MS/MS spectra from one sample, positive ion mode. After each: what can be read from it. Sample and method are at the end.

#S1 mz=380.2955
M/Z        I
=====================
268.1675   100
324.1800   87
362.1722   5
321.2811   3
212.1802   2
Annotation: The ion is C26H38NO+. This scan alone may not settle the call. RT = 25.0 min

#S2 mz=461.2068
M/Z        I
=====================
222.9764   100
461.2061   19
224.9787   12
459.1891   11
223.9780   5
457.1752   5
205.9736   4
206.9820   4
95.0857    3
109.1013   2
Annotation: Ranked ion formulas (unconfirmed): C18H39O9P2+, score 0.17. RT = 24.1 min

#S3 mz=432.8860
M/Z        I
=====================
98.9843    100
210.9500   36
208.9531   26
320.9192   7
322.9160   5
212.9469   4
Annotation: Likely inorganic or metal-containing ion. (p = 0.80). RT = 23.7 min

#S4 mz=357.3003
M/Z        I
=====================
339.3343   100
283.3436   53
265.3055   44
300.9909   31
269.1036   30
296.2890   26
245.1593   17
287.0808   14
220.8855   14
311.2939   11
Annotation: Losses from the precursor: CH2O2 to 311.2939. The ion is C21H41O4+. This scan alone may not settle the call. RT = 24.0 min

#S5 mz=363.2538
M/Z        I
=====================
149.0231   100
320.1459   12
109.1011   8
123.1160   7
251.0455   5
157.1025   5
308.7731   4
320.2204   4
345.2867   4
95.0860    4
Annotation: Tentatively Diheptyl phthalate, CCCCCCCOC(=O)c1ccccc1C(=O)OCCCCCCC or a related isomer (C22H34O4, [M+H]+). Class: Benzene and substituted derivatives. This scan alone may not settle the call. (p = 0.62). RT = 24.3 min.
Possible structures for C22H34O4 [M+H]+ (probability): 0.24 Diheptyl phthalate, CCCCCCCOC(=O)c1ccccc1C(=O)OCCCCCCC; 0.06 Diisoheptyl phthalate, CC(C)CCCCOC(=O)c1ccccc1C(=O)OCCCCC(C)C; 0.70 not listed

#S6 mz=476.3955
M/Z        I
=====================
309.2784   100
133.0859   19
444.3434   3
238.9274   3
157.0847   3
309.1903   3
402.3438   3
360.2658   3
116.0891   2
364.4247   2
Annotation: Ion formula probably C26H54NO6+. Some main peaks are unassigned, so the spectrum may be mixed. RT = 24.8 min

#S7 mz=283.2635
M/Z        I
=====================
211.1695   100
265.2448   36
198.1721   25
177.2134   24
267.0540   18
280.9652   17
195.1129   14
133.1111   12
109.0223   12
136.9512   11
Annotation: Likely formula C18H34O2 ([M+H]+, ion C18H35O2+). RT = 24.1 min

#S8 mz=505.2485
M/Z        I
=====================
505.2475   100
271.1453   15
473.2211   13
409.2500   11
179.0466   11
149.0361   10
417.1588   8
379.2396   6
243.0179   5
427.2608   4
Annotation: Losses from the precursor: CH4O to 473.2211. Ion formula probably C24H43O7P2+. (p = 0.77). RT = 24.5 min

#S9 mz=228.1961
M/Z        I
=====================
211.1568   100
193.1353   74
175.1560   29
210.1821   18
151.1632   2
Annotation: The ion is C13H26NO2+. This scan alone may not settle the call. RT = 24.4 min

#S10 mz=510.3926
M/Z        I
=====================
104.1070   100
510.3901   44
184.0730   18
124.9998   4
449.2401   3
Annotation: Tentatively the lipid LPC O-18:0 (C26H56NO6P, [M+H]+). (p = 0.51). RT = 24.7 min

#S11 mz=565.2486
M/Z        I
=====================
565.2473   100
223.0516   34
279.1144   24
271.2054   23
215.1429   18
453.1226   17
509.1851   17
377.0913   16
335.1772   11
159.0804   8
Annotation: Losses from the precursor: C4H8 to 509.1851. Ion formula probably C29H43O7P2+. (p = 0.58). RT = 25.2 min

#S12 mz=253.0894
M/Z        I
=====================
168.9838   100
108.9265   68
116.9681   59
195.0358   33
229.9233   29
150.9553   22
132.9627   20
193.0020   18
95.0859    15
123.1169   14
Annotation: By mass alone: 123.1169 C9H15+, 95.0859 C7H11+. RT = 25.1 min

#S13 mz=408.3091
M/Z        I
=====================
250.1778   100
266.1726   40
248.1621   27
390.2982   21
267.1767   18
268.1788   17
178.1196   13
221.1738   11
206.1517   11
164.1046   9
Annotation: Losses from the precursor: H2O to 390.2982. Fragments: 390.2982 C22H41NNaO3+, 266.1726 C13H25NNaO3+, 250.1778 C13H25NNaO2+, 248.1621 C13H23NNaO2+, 206.1517 C11H21NNaO+, 178.1196 C9H17NNaO+. Ion formula probably C22H43NNaO4+. (p = 0.81). RT = 24.5 min

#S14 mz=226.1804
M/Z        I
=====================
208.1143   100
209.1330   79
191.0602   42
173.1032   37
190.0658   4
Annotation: Ion formula probably C13H24NO2+. Some main peaks are unassigned, so the spectrum may be mixed. RT = 24.5 min

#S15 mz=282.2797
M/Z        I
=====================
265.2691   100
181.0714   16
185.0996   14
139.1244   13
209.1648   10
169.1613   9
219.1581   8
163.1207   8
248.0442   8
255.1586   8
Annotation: The ion is C18H36NO+. RT = 24.2 min

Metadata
Species: Homo sapiens
MS platform: LTQ Orbitrap Velos
Material: cultured lung cells, lipid extract
Strain: Calu-3
Extract: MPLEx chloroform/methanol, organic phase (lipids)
Time: 0 h
Treatment: mock infection
Method: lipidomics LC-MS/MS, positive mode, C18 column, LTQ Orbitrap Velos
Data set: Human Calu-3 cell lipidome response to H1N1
